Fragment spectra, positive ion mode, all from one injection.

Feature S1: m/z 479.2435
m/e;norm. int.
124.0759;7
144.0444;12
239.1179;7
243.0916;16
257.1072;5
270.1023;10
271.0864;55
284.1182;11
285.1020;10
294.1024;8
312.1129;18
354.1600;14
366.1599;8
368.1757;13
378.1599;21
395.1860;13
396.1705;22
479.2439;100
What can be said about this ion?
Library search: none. Formula candidates: C21H39N2O8S+ (score 0.23, explains 100%). tR 6.5 min.

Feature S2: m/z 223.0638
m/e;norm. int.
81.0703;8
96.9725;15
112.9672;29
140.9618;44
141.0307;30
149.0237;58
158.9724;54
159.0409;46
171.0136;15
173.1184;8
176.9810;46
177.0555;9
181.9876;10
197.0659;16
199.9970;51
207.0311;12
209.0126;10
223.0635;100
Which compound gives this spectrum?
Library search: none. No confident formula. tR 5.9 min.

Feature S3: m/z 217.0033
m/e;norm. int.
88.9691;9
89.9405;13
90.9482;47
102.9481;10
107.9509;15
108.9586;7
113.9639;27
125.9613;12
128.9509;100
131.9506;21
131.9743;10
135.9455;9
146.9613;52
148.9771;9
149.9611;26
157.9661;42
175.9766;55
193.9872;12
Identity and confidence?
Likely inorganic or metal-containing ion. (p = 0.80). tR 6.0 min.

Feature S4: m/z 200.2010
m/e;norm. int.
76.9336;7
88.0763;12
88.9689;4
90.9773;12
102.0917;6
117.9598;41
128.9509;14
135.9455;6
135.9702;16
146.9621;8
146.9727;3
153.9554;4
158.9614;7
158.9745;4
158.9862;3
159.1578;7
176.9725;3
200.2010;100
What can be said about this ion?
The ion is C12H26NO+. tR 6.7 min.

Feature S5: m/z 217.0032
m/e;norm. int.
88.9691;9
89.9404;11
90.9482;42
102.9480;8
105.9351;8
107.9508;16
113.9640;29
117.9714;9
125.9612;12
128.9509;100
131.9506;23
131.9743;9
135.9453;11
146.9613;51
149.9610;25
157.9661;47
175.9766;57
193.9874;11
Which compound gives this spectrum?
Likely inorganic or metal-containing ion. (p = 0.80). tR 5.4 min.

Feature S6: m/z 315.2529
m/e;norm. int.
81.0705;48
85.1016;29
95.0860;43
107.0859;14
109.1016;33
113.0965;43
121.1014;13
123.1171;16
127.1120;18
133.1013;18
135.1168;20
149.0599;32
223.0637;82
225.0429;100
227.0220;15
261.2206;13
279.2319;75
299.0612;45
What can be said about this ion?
C18H35O4+; most likely C18H34O4 as [M+H]+. No structure assigned. (p = 0.89). tR 6.6 min.
Peak formulas, by exact mass: 279.2319 C18H31O2+ (2 H2O lost); 135.1168 C10H15+; 133.1013 C10H13+; 127.1120 C8H15O+; 123.1171 C9H15+; 121.1014 C9H13+; 113.0965 C7H13O+; 109.1016 C8H13+; 107.0859 C8H11+; 95.0860 C7H11+; 85.1016 C6H13+; 81.0705 C6H9+

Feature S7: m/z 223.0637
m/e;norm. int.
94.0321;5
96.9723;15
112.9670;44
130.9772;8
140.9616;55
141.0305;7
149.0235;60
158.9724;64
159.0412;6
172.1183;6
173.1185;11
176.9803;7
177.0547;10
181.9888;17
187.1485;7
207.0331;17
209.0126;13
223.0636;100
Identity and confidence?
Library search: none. No confident formula. tR 6.6 min.

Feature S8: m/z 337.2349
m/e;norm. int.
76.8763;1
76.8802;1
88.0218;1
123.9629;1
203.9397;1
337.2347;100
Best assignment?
The ion is C18H34NaO4+. This ion alone may not settle the call. tR 6.6 min.

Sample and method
Species: Pseudomonas sp.
Instrument: Q-Exactive
Strain: SVMP4
Data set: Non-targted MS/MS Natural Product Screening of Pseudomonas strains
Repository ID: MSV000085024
